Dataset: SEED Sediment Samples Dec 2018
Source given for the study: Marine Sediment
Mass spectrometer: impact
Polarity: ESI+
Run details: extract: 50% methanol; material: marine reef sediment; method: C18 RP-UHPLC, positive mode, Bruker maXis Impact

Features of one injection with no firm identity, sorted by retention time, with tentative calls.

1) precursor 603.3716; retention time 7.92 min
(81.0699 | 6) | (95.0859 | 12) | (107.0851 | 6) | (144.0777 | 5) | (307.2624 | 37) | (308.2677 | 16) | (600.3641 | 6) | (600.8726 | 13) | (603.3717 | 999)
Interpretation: Low-mass fragments fit 107.0851 C8H11+, 95.0859 C7H11+, 81.0699 C6H9+.

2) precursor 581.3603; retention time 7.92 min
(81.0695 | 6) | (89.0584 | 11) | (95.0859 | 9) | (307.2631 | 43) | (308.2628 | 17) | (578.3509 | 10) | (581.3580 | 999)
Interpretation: Low-mass fragments fit 95.0859 C7H11+, 81.0695 C6H9+.

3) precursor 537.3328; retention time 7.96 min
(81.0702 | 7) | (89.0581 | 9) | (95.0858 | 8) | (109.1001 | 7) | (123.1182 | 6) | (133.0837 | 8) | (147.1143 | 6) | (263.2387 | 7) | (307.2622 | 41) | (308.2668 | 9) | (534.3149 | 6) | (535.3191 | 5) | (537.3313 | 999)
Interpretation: Low-mass fragments fit 95.0858 C7H11+, 81.0702 C6H9+.
